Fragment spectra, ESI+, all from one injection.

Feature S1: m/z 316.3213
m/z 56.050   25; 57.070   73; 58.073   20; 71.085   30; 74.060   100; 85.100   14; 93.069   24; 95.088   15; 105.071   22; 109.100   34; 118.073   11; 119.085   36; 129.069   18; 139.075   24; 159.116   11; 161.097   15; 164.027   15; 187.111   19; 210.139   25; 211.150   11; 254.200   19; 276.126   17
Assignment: Best ion formula, uncertain: C19H42NO2+. Elutes at 3.0 min.

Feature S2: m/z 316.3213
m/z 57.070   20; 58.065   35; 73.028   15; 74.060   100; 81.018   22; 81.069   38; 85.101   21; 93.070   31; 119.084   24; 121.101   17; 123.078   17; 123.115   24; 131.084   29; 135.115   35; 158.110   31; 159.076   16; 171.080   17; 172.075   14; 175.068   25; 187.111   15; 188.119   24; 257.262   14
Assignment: Best ion formula, uncertain: C19H42NO2+. Elutes at 3.1 min.

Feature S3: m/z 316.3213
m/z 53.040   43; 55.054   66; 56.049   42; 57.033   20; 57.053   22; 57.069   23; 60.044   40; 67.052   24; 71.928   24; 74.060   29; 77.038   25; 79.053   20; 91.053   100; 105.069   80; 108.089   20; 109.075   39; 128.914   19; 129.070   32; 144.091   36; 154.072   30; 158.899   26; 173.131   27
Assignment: Best ion formula, uncertain: C19H42NO2+. A better scan would help confirm this. Elutes at 3.1 min.

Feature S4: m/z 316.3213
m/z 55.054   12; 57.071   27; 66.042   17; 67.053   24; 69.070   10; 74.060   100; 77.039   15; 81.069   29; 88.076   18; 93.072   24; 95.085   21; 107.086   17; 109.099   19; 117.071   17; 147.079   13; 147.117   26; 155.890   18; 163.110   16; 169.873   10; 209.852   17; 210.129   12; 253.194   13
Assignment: Best ion formula, uncertain: C19H42NO2+. Elutes at 3.1 min.

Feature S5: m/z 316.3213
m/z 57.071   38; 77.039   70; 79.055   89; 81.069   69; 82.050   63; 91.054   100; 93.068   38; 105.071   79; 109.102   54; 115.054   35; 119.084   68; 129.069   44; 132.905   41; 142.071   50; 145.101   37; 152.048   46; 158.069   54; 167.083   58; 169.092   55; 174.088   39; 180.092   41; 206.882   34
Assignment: Best ion formula, uncertain: C19H42NO2+. Elutes at 3.1 min.

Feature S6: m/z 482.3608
m/z 60.081   17 "C3H10N+"; 71.073   7; 71.084   5; 75.043   4 "C3H7O2+"; 86.096   35 "C5H12N+"; 87.099   4; 104.107   100 "C5H14NO+"; 124.999   23 "C2H6O4P+"; 166.064   11 "C5H13NO3P+"; 184.073   28
Assignment: C24H53NO6P+; most likely C24H52NO6P as [M+H]+. No structure assigned. Estimated probability 0.95. Elutes at 3.1 min.

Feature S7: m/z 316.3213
m/z 56.050   5 "C3H6N+"; 57.070   20 "C4H9+"; 71.084   5; 74.060   100 "C3H8NO+"; 75.044   6 "C3H7O2+"; 75.063   11; 87.041   4; 119.085   4; 121.101   4 "C9H13+"; 149.096   7; 159.080   6; 188.115   6; 215.143   8; 215.177   7; 224.190   4; 250.189   4; 255.208   6; 271.206   5; 272.211   5; 273.223   9; 316.321   20 "precursor"
Assignment: Best ion formula, uncertain: C19H42NO2+. Estimated probability 0.61. Elutes at 3.1 min.

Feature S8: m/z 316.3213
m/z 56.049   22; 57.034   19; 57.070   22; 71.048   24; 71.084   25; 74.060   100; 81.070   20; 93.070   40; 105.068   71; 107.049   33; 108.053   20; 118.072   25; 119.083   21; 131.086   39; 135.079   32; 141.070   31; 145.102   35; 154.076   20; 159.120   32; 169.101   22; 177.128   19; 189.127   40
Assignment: Best ion formula, uncertain: C19H42NO2+. Elutes at 3.1 min.

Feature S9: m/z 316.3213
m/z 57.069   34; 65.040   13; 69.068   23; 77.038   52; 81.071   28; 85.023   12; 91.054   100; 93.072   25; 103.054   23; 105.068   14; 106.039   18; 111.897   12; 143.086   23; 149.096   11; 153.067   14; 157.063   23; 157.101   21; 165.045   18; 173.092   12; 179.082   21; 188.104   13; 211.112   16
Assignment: Best ion formula, uncertain: C19H42NO2+. Elutes at 3.1 min.

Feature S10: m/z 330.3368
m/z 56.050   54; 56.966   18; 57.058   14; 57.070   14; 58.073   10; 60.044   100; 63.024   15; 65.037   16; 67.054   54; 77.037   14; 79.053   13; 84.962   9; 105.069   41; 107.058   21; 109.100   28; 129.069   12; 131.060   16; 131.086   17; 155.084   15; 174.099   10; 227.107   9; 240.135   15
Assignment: Best ion formula, uncertain: C20H44NO2+. Elutes at 3.1 min.

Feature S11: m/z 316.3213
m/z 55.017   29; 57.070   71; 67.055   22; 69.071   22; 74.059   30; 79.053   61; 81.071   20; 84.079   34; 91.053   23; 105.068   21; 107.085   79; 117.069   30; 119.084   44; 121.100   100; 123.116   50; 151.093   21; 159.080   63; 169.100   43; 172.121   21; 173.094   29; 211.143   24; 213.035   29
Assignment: Best ion formula, uncertain: C19H42NO2+. Elutes at 3.1 min.

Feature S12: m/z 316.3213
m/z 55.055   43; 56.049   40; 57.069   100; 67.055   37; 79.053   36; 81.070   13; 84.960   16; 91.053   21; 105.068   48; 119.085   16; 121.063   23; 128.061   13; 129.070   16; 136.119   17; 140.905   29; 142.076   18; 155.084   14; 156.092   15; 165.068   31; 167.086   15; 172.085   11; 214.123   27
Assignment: Best ion formula, uncertain: C19H42NO2+. Elutes at 3.1 min.

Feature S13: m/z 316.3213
m/z 57.069   9 "C4H9+"; 71.085   4 "C5H11+"; 74.060   100 "C3H8NO+"; 75.063   12; 106.085   5 "C4H12NO2+"; 149.096   9; 159.119   5; 163.109   13; 172.861   7; 176.112   6; 199.111   6; 215.146   4; 223.995   7; 229.195   5; 243.208   5; 271.206   9
Assignment: Best ion formula, uncertain: C19H42NO2+. Estimated probability 0.63. Elutes at 3.1 min.

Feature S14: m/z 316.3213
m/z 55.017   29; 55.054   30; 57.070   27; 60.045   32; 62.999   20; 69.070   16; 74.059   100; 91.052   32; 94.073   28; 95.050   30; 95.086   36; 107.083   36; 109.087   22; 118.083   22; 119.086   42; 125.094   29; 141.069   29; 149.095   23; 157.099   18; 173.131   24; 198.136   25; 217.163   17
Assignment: Best ion formula, uncertain: C19H42NO2+. Elutes at 3.1 min.

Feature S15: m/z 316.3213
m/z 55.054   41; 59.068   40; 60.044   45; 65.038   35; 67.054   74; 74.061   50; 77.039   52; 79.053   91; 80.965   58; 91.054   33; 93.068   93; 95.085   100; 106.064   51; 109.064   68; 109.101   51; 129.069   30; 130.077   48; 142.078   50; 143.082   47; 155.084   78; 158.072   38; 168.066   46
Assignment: Best ion formula, uncertain: C19H42NO2+. Elutes at 3.1 min.

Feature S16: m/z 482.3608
m/z 56.049   6 "C3H6N+"; 57.070   11 "C4H9+"; 60.081   34 "C3H10N+"; 71.073   41; 86.096   100 "C5H12N+"; 87.102   4; 98.985   33 "H4O4P+"; 104.107   55 "C5H14NO+"; 105.110   8; 125.000   59 "C2H6O4P+"; 147.079   6 "C10H11O+"; 166.060   6; 184.072   13
Assignment: C24H53NO6P+; most likely C24H52NO6P as [M+H]+. No structure assigned. Estimated probability 0.82. Elutes at 3.1 min.

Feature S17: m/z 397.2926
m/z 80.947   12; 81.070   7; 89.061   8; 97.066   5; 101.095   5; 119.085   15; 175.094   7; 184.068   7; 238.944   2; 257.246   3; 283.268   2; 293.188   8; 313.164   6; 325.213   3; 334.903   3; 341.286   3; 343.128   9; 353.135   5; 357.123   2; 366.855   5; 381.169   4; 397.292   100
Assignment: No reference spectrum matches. Formula: undetermined. By mass alone: 119.085 C9H11+, 89.061 C4H9O2+, 81.070 C6H9+. Commonly read as 89.061 (polyethylene glycol unit), though other structures fit. Elutes at 3.2 min.

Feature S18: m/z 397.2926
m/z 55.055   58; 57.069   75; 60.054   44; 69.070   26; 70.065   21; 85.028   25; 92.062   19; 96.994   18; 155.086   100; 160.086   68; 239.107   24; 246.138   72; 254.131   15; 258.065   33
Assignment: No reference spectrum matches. Formula: undetermined. By mass alone: 155.086 C12H11+, 85.028 C4H5O2+, 70.065 C4H8N+, 69.070 C5H9+, 55.055 C4H7+. Commonly read as 70.065 (proline immonium), though other structures fit. Elutes at 3.2 min.

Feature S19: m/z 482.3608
m/z 55.055   7 "C4H7+"; 60.081   60 "C3H10N+"; 71.073   25; 86.096   99 "C5H12N+"; 87.099   6; 98.984   7 "H4O4P+"; 104.106   100 "C5H14NO+"; 105.111   15; 117.068   5; 124.999   61 "C2H6O4P+"; 126.003   7; 135.079   6; 166.063   8 "C5H13NO3P+"; 309.149   6; 319.275   4
Assignment: C24H53NO6P+; most likely C24H52NO6P as [M+H]+. No structure assigned. Estimated probability 0.80. Elutes at 3.2 min.

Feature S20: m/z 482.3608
m/z 71.086   6 "C5H11+"; 86.096   5 "C5H12N+"; 104.107   100 "C5H14NO+"; 184.074   9; 270.278   12 "C17H36NO+"; 482.360   37 "precursor"
Assignment: Likely the lipid LPC O-16:0 (C24H52NO6P, [M+H]+). Estimated probability 0.82. Elutes at 3.2 min.

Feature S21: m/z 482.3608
m/z 57.070   9 "C4H9+"; 60.082   61 "C3H10N+"; 71.074   5; 75.042   6; 80.973   4; 86.097   100 "C5H12N+"; 87.099   9; 98.984   23 "H4O4P+"; 100.991   4; 104.106   43 "C5H14NO+"; 105.110   21; 125.000   45 "C2H6O4P+"; 127.004   9; 166.062   7 "C5H13NO3P+"; 166.099   8; 184.071   10
Assignment: C24H53NO6P+; most likely C24H52NO6P as [M+H]+. No structure assigned. Estimated probability 0.80. Elutes at 3.2 min.

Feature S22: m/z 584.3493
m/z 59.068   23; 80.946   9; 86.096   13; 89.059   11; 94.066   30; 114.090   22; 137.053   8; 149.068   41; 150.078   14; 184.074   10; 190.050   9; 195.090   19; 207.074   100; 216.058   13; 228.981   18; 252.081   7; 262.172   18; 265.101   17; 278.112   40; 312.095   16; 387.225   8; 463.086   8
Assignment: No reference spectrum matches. Formula: undetermined. By mass alone: 89.059 C4H9O2+, 86.096 C5H12N+. Elutes at 3.2 min.

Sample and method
Organism: Tunicata
Acquired on: 6545 Q-TOF LC/MS
Preparation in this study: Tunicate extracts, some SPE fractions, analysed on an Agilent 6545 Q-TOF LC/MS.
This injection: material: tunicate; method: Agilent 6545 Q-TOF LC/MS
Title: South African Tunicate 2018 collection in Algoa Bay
